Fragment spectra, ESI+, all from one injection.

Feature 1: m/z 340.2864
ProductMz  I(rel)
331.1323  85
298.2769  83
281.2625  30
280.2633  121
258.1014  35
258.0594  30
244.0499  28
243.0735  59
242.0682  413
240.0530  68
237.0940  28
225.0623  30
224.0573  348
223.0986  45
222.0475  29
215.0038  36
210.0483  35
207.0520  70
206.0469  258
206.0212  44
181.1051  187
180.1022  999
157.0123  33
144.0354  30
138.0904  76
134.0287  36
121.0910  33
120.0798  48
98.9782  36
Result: The ion is C20H38NO3+. Much of the strong signal is not assigned to this ion. RT 331 s.

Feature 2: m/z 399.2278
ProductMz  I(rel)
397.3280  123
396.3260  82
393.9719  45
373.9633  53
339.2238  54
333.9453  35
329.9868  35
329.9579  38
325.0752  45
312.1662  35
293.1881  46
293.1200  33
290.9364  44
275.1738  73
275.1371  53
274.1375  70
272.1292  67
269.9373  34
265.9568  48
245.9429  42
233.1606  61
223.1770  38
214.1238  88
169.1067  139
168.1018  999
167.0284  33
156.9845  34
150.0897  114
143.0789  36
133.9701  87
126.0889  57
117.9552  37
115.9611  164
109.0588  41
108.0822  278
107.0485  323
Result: Likely formula C23H30N2O4 ([M+H]+, ion C23H31N2O4+). This scan alone may not settle the call. (p = 0.82). RT 251 s.
Annotated peaks: 293.1881 = C21H25O+ | 275.1738 = C16H23N2O2+ | 275.1371 = C15H19N2O3+ | 168.1018 = C9H14NO2+ | 107.0485 = C7H7O+

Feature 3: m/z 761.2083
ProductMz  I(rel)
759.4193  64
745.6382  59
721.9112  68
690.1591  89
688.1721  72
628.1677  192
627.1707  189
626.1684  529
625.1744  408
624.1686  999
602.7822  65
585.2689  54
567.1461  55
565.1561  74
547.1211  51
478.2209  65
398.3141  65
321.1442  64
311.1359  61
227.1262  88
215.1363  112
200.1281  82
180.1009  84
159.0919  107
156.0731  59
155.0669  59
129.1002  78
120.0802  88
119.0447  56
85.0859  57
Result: Small ions: 159.0919 C10H11N2+, 120.0802 C8H10N+. RT 298 s.

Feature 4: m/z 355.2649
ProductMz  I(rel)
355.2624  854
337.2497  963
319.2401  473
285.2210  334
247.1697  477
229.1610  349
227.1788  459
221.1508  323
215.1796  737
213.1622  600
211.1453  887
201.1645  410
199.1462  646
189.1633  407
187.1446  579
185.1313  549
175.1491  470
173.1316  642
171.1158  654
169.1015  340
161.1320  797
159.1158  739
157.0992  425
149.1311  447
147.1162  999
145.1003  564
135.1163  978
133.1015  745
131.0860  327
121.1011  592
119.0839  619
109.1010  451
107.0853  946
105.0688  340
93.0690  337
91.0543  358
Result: Likely formula C24H38O4 ([M+H-2H2O]+, ion C24H35O2+). (p = 0.72). RT 412 s.
Annotated peaks: 355.2624 = C24H35O2+ precursor | 319.2401 = C24H31+ loss of 2 H2O | 285.2210 = C20H29O+ loss of C4H6O | 247.1697 = C16H23O2+ | 227.1788 = C17H23+ | 215.1796 = C16H23+ | 213.1622 = C16H21+ | 189.1633 = C14H21+ | 185.1313 = C14H17+ | 173.1316 = C13H17+ | 171.1158 = C13H15+ | 169.1015 = C13H13+ | 161.1320 = C12H17+ | 159.1158 = C12H15+ | 147.1162 = C11H15+ | 145.1003 = C11H13+ | 135.1163 = C10H15+ | 133.1015 = C10H13+ | 131.0860 = C10H11+ | 121.1011 = C9H13+ | 109.1010 = C8H13+ | 107.0853 = C8H11+ | 105.0688 = C8H9+ | 93.0690 = C7H9+ | 91.0543 = C7H7+
Chance of each structure for C24H38O4 [M+H-2H2O]+: 12-Ketolithocholic acid, CC(CCC(=O)O)C1CCC2C3CCC4CC(O)CCC4(C)C3CC(=O)C12C 0.24 | not listed 0.76

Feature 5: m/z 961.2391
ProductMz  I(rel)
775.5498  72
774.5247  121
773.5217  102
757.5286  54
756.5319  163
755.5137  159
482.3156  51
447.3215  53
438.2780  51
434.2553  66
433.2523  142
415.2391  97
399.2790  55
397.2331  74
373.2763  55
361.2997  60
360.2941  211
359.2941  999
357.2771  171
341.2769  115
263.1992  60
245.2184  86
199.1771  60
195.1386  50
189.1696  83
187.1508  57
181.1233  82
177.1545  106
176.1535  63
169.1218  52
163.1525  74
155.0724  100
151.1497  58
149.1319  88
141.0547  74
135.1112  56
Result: Small ions: 149.1319 C11H17+, 141.0547 C7H9O3+. RT 506 s.

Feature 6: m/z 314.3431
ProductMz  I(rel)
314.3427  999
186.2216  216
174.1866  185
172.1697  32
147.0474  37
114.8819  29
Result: The ion is C20H44NO+. RT 317 s.

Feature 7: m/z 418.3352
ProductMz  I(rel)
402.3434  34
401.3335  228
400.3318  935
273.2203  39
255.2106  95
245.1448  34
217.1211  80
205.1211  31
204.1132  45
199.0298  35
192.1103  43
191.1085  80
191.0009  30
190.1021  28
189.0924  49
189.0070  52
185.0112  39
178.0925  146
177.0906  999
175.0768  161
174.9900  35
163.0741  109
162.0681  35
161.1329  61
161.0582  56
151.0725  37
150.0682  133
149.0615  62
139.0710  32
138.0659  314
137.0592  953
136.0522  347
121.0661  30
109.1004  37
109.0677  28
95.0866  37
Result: Small ions: 161.1329 C12H17+, 138.0659 C6H8N3O+. RT 710 s.

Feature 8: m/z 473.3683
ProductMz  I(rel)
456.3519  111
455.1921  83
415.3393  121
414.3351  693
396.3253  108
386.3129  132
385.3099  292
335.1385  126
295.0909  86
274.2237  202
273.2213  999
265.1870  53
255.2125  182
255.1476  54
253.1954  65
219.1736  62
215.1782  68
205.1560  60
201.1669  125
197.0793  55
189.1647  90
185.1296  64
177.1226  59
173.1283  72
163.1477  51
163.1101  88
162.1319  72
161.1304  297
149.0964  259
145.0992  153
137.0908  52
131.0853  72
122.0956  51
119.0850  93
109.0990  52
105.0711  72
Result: Small ions: 173.1283 C8H17N2O2+, 163.1477 C12H19+, 149.0964 C10H13O+, 131.0853 C10H11+, 122.0956 C8H12N+, 119.0850 C9H11+. RT 293 s.

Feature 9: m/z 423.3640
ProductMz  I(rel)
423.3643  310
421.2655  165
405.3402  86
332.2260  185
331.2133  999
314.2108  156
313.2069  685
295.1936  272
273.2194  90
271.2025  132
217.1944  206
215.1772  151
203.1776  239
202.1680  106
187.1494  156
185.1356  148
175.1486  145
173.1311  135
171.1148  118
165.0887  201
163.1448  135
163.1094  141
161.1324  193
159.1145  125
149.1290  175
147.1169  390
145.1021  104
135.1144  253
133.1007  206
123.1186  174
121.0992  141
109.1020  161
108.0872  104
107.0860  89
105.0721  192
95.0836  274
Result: Small ions: 161.1324 C12H17+, 147.1169 C11H15+, 133.1007 C10H13+, 107.0860 C8H11+. RT 693 s.

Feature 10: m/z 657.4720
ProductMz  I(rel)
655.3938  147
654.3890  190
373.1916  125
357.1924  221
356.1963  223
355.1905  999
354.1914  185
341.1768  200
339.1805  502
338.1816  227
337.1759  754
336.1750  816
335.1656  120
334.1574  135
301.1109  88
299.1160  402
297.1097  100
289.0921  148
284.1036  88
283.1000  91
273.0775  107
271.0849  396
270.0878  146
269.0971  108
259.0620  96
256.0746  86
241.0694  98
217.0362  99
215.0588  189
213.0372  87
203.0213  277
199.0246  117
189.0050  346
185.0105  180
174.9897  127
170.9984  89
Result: Tentative formulas, best first: C35H65N2O9+ (93% of fragment height). RT 539 s.

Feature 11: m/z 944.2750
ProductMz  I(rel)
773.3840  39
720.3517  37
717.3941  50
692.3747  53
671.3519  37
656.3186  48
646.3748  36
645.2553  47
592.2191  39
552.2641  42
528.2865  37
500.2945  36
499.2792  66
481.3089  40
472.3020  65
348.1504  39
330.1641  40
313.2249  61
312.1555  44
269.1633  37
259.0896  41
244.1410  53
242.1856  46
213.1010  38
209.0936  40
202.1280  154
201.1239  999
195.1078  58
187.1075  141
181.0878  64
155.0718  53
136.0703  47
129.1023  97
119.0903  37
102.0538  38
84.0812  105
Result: Small ions: 129.1023 C6H13N2O+, 84.0812 C5H10N+. RT 333 s.

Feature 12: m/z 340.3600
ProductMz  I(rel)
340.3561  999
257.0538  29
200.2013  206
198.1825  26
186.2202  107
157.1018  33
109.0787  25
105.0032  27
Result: Ion formula probably C22H46NO+. The call may need more than this one scan. (p = 0.59). RT 373 s.
Annotated peaks: 340.3561 = C22H46NO+ precursor | 200.2013 = C12H26NO+ | 186.2202 = C12H28N+
Chance of each structure for C22H46NO [M]+: CCCCCCCCCC[N+](C)(C)CCCCCCCCC(C)=O (in silico) 0.11 | not listed 0.89

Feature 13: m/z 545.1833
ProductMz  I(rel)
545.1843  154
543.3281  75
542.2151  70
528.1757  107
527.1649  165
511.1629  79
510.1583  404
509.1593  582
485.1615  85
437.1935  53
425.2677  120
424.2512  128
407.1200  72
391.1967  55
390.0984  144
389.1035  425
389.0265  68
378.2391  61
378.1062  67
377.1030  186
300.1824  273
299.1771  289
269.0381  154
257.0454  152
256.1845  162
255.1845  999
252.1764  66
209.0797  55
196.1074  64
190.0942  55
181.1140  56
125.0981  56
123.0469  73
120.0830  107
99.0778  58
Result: Precursor loses 2 H2O to 509.1593. Tentative formulas, best first: C23H33N2O11S+ (67% of fragment height). RT 252 s.

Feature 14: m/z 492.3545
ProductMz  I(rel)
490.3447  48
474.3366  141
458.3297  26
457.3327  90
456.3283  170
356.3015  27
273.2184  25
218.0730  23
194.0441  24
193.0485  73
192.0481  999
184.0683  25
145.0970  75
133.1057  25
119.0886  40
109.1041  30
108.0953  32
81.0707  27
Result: Precursor loses 2 H2O to 456.3283. Small ions: 145.0970 C6H13N2O2+. RT 662 s.

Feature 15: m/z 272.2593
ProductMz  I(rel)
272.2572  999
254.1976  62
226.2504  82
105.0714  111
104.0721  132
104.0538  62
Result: Ion formula probably C16H34NO2+. RT 325 s.

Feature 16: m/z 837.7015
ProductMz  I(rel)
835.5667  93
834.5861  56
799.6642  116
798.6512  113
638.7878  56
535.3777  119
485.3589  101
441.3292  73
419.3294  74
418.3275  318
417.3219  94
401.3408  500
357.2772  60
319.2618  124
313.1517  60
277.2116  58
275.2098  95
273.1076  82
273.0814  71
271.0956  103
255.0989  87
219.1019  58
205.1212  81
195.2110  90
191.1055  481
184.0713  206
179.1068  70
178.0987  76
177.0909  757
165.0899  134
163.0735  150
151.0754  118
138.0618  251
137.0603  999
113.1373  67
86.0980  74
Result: Ion formula probably C54H93O6+. Another ion of the same compound would help confirm this. (p = 0.75). RT 715 s.
Annotated peaks: 485.3589 = C31H49O4+ | 417.3219 = C23H45O6+ | 401.3408 = C27H45O2+ | 357.2772 = C24H37O2+ | 319.2618 = C21H35O2+ | 271.0956 = C16H15O4+ | 219.1019 = C13H15O3+ | 205.1212 = C13H17O2+ | 195.2110 = C14H27+ | 191.1055 = C12H15O2+ | 179.1068 = C11H15O2+ | 177.0909 = C11H13O2+ | 165.0899 = C10H13O2+ | 151.0754 = C9H11O2+ | 137.0603 = C8H9O2+

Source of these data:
Species: Homo sapiens and Solanum lycopersicum mixture
Mass spectrometer: maXis
Preparation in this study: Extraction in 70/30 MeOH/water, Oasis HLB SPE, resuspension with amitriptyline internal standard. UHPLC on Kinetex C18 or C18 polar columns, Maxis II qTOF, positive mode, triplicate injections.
Serum percent: 25
Extract: 70/30 methanol/water, SPE Oasis HLB
Material: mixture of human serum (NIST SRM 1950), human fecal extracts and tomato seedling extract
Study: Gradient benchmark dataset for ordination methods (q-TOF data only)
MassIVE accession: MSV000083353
